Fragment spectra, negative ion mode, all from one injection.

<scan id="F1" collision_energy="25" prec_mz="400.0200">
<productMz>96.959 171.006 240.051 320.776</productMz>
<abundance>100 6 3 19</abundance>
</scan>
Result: Likely inorganic or metal-containing ion.

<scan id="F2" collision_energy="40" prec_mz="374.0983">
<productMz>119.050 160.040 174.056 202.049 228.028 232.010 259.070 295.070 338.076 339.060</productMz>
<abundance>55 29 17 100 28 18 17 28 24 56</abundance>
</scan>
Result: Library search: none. Candidate ion formulas, none certain: C17H16N3O7- (score 0.23, explains 95%). Precursor loses H2O + NH3 to 339.060, 2 H2O to 338.076.

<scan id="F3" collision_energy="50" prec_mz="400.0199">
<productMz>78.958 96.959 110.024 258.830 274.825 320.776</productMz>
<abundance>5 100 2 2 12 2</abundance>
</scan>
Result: Likely inorganic or metal-containing ion.

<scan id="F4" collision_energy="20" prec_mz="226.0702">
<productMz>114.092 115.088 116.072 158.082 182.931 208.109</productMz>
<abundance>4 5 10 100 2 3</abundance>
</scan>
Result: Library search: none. No confident formula. Low-mass fragments fit 116.072 C5H10NO2-.

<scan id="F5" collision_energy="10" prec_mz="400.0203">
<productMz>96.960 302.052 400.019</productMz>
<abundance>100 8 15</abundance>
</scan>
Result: Likely inorganic or metal-containing ion. This scan alone may not settle the call.

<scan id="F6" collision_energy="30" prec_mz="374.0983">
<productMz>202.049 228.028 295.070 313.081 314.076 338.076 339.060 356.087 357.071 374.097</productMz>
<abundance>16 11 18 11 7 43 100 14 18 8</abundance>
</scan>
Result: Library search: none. Candidate ion formulas, none certain: C17H16N3O7- (score 0.53, explains 93%). Top candidate: [M-H]- of C17H17N3O7. If C17H16N3O7-: peaks explained: 357.071 C17H13N2O7-, 356.087 C17H14N3O6-, 339.060 C17H11N2O6-, 338.076 C17H12N3O5-, 314.076 C15H12N3O5-, 313.081 C16H13N2O5-. Precursor loses NH3 to 357.071, H2O to 356.087, H2O + NH3 to 339.060, 2 H2O to 338.076.

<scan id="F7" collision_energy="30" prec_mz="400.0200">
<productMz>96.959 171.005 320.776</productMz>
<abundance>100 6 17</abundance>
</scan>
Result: Likely inorganic or metal-containing ion.

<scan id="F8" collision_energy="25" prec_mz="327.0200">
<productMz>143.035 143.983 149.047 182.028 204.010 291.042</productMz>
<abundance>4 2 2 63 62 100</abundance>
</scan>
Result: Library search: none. Candidate ion formulas, none certain: C14H13ClO5P- (score 0.09, explains 90%). Precursor loses HCl to 291.042.

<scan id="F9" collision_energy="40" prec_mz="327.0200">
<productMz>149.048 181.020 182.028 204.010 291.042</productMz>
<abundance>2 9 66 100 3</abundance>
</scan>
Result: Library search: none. Candidate ion formulas, none certain: C13H9ClFN2O5- (score 0.51, explains 96%). Top candidate: [M-H]- of C13H10ClFN2O5.

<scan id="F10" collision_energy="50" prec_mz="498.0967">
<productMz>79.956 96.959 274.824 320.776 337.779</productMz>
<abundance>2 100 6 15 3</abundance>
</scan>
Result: Likely inorganic or metal-containing ion.

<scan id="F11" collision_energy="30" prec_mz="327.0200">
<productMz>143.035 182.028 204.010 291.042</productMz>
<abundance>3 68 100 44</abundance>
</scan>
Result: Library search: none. Candidate ion formulas, none certain: C13H9ClFN2O5- (score 0.51, explains 97%). Top candidate: [M-H]- of C13H10ClFN2O5. Precursor loses HCl to 291.042.

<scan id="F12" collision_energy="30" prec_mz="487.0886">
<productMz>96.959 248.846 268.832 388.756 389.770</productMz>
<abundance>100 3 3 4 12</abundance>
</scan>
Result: Likely inorganic or metal-containing ion.

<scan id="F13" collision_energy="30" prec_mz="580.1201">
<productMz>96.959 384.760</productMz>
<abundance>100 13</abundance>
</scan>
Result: Likely inorganic or metal-containing ion.

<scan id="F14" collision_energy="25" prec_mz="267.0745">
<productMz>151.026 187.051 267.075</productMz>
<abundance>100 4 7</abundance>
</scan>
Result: Ion formula probably C10H11N4O5-.
Peak assignments: 151.026 C5H3N4O2-; 267.075 C10H11N4O5- precursor

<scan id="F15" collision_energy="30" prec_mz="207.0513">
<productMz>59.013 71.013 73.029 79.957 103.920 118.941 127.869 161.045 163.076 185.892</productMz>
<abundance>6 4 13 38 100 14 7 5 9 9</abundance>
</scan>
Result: Ion formula C7H11O7-; adduct and structure open. Some main peaks are unassigned, so the spectrum may be mixed.

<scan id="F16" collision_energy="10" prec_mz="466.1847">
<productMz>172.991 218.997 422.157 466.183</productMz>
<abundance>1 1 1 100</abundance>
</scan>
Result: Ion formula C21H28N3O9-; adduct and structure open. This scan alone may not settle the call.

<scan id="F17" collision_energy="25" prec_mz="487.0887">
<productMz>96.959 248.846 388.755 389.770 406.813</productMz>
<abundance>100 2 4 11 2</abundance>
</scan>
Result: Likely inorganic or metal-containing ion.

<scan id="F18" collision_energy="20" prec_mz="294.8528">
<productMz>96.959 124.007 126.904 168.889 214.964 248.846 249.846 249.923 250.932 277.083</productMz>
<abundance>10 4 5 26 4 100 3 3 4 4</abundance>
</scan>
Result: Likely inorganic or metal-containing ion.

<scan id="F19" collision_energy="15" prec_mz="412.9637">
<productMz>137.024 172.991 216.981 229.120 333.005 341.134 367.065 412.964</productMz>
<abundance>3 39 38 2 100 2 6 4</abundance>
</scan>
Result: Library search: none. Candidate ion formulas, none certain: C15H9O10S2- (score 0.49, explains 79%). Precursor loses SO3 to 333.005.

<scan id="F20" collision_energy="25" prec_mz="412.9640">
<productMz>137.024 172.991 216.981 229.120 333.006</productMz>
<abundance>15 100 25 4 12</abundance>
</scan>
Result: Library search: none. Candidate ion formulas, none certain: C15H9O10S2- (score 0.68, explains 82%). Top candidate: [M-H]- of C15H10O10S2. If C15H9O10S2-: fragments: 333.006 C15H9O7S-, 216.981 C7H5O6S-, 137.024 C7H5O3-. Precursor loses SO3 to 333.006.

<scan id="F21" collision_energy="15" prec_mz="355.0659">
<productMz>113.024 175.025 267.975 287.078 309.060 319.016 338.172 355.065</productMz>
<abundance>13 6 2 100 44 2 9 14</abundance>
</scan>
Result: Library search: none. Candidate ion formulas, none certain: C9H16N4O9P- (score 0.09, explains 74%). Precursor loses CH2O2 to 309.060. Low-mass fragments fit 113.024 C5H5O3-.

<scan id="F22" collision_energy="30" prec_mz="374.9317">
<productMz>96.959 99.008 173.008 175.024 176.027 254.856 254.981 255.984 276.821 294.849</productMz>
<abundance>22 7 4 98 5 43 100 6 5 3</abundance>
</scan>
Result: Likely inorganic or metal-containing ion.

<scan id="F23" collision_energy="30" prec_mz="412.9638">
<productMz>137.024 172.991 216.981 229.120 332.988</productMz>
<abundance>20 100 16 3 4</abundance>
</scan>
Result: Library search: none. Candidate ion formulas, none certain: C15H9O10S2- (score 0.39, explains 86%).

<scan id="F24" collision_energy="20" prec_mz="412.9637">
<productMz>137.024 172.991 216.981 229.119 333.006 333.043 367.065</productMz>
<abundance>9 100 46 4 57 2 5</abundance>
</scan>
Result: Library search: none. Candidate ion formulas, none certain: C15H9O10S2- (score 0.53, explains 76%). Top candidate: [M-H]- of C15H10O10S2. If C15H9O10S2-: fragment formulas: 333.006 C15H9O7S-, 216.981 C7H5O6S-, 137.024 C7H5O3-. Precursor loses SO3 to 333.006.

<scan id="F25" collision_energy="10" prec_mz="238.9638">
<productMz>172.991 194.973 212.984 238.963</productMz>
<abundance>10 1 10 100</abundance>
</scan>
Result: Likely inorganic or metal-containing ion.

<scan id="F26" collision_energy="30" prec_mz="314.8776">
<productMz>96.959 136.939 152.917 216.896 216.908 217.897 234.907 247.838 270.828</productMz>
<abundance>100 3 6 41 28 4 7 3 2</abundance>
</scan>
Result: Likely inorganic or metal-containing ion.

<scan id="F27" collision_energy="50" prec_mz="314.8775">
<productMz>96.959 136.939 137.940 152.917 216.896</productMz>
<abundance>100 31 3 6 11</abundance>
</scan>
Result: Likely inorganic or metal-containing ion.

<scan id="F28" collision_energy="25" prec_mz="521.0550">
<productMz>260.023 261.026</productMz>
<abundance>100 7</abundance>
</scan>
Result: Ion formula C18H21N2O12S2-; adduct and structure open. This scan alone may not settle the call.

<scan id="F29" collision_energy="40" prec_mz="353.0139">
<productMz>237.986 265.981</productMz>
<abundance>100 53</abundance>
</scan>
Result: Likely inorganic or metal-containing ion. This scan alone may not settle the call.

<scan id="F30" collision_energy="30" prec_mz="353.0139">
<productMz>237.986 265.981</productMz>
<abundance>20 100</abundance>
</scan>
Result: Likely inorganic or metal-containing ion. This scan alone may not settle the call.

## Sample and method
Species named by the depositors: Homo sapiens
Data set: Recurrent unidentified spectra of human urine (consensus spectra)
